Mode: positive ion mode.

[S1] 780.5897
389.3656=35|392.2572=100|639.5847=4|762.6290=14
Likely the lipid PE 40:3 (C45H84NO8P, [M+H-H2O]+). Estimated probability 0.72. Elutes at 1367 s.
Peak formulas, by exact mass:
  389.3656 C26H47NO+•

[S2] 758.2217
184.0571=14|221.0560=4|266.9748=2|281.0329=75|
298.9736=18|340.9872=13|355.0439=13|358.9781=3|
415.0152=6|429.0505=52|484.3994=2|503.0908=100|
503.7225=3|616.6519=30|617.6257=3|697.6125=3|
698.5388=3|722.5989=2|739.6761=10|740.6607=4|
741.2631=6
Reads as siloxane background ion. A better scan would help confirm this. Estimated probability 0.93. Elutes at 1367 s.

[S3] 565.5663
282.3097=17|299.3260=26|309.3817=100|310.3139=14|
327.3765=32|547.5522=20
Best ion formula, uncertain: C36H73N2O2+. A better scan would help confirm this. Much of the strong signal is not assigned to this ion. Elutes at 1370 s.

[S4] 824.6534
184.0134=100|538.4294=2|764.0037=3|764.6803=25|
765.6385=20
C48H91NO7P+; most likely C48H90NO7P as [M+H]+. No structure assigned. A better scan would help confirm this. Estimated probability 0.77. Elutes at 1384 s.
Peak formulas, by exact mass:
  765.6385 C46H88NO5P+•

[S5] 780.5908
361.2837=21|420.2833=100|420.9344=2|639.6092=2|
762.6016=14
Tentatively the lipid PE 40:3 (C45H84NO8P, [M+H-H2O]+). A better scan would help confirm this. Estimated probability 0.67. Elutes at 1385 s.

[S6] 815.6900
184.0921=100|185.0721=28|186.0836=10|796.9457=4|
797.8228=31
Best ion formula, uncertain: C47H94N2O6P+. What was isolated is the M+2 isotope of that ion. Elutes at 1388 s.

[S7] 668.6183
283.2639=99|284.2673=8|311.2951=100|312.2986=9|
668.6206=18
Composition C41H82NO5+; not identified further. A better scan would help confirm this. Estimated probability 0.94. Elutes at 1407 s.
Peak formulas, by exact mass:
  283.2639 C18H35O2+
  311.2951 C20H39O2+
  668.6206 C41H82NO5+ (precursor)

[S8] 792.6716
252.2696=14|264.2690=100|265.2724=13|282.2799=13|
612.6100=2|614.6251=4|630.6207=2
Likely the lipid HexCer 42:2;O2 (C48H91NO8, [M+H-H2O]+). Estimated probability 0.81. Elutes at 1408 s.
Peak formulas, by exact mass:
  252.2696 C17H34N+
  264.2690 C18H34N+
  282.2799 C18H36NO+
  614.6251 C42H80NO+

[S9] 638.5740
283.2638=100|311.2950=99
C39H76NO5+; most likely C39H72O5 as [M+NH4]+. No structure assigned. A better scan would help confirm this. Estimated probability 0.76. Elutes at 1409 s.
Peak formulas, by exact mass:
  283.2638 C18H35O2+
  311.2950 C20H39O2+

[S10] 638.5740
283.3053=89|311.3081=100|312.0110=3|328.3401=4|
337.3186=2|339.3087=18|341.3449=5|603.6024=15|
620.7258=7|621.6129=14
Composition C39H76NO5+; not identified further. A better scan would help confirm this. Much of the strong signal is not assigned to this ion. Elutes at 1410 s.

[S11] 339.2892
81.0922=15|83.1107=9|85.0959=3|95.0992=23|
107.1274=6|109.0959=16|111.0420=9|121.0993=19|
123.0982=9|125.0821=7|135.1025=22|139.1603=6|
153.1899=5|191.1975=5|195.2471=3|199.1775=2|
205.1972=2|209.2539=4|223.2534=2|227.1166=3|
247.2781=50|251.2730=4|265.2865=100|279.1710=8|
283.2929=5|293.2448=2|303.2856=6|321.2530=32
Best ion formula, uncertain: C21H39O3+. A better scan would help confirm this. Elutes at 1411 s.

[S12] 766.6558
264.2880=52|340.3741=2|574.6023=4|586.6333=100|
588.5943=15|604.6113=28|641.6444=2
Composition C46H88NO7+; not identified further. A better scan would help confirm this. Elutes at 1412 s.

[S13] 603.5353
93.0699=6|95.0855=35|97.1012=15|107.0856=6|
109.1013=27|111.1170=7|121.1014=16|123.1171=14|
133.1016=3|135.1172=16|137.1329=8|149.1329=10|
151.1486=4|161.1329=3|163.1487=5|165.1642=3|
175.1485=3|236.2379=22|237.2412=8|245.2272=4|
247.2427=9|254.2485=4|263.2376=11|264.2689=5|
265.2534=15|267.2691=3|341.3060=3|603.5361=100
C39H71O4+; most likely C39H72O5 as [M+H-H2O]+. No structure assigned. Class: Glycerolipids. Estimated probability 0.87. Elutes at 1413 s.
Peak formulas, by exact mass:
  93.0699 C7H9+
  95.0855 C7H11+
  97.1012 C7H13+
  107.0856 C8H11+
  109.1013 C8H13+
  111.1170 C8H15+
  121.1014 C9H13+
  123.1171 C9H15+
  133.1016 C10H13+
  135.1172 C10H15+
  137.1329 C10H17+
  149.1329 C11H17+
  151.1486 C11H19+
  161.1329 C12H17+
  163.1487 C12H19+
  165.1642 C12H21+
  175.1485 C13H19+
  245.2272 C18H29+
  247.2427 C18H31+
  263.2376 C18H31O+
  265.2534 C18H33O+
  267.2691 C18H35O+
  341.3060 C21H41O3+
  603.5361 C39H71O4+ (precursor)

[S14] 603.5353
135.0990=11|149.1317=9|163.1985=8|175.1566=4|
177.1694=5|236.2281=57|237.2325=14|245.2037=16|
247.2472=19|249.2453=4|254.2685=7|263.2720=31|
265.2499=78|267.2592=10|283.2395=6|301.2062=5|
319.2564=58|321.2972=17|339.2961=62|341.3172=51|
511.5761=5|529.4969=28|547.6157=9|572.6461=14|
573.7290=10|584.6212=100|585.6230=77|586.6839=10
Best ion formula, uncertain: C39H71O4+. Elutes at 1413 s.

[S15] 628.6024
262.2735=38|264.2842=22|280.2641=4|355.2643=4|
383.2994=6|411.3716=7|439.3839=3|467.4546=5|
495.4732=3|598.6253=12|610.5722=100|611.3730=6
Composition C42H78NO2+; not identified further. A better scan would help confirm this. Elutes at 1421 s.

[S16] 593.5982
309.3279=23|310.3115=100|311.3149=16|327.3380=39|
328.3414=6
[M+H]+ of C38H76N2O2; probably CCCCCCCCCCCCCCCCCC(=O)NCCNC(=O)CCCCCCCCCCCCCCCCC or a near isomer. Class: Fatty Acyls. Estimated probability 0.75. Elutes at 1434 s.
Peak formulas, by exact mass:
  309.3279 C20H41N2+
  310.3115 C20H40NO+
  327.3380 C20H43N2O+
Chance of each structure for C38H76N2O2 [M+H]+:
  CCCCCCCCCCCCCCCCCC(=O)NCCNC(=O)CCCCCCCCCCCCCCCCC (0.75)
  other (0.25)

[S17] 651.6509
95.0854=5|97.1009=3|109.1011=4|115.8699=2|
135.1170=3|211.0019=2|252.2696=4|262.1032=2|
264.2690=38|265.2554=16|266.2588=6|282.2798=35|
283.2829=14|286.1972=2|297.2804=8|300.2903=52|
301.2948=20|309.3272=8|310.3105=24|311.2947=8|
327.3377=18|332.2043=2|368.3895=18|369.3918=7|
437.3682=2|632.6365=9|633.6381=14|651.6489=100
Reads as inorganic or metal-containing ion. A better scan would help confirm this. Estimated probability 0.78. Elutes at 1437 s.

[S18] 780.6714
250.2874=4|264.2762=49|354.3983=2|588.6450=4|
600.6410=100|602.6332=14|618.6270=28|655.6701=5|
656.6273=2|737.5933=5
Best ion formula, uncertain: C47H90NO7+. A better scan would help confirm this. Elutes at 1441 s.

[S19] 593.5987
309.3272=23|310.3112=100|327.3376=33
[M+H]+ of C38H76N2O2; probably CCCCCCCCCCCCCCCCCC(=O)NCCNC(=O)CCCCCCCCCCCCCCCCC or a near isomer. Class: Fatty Acyls. Estimated probability 0.75. Elutes at 1443 s.
Peak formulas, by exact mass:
  309.3272 C20H41N2+
  310.3112 C20H40NO+
  327.3376 C20H43N2O+
Chance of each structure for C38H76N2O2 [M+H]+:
  CCCCCCCCCCCCCCCCCC(=O)NCCNC(=O)CCCCCCCCCCCCCCCCC (0.75)
  other (0.25)

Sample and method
Instrument: LTQ Velos ETD
Sample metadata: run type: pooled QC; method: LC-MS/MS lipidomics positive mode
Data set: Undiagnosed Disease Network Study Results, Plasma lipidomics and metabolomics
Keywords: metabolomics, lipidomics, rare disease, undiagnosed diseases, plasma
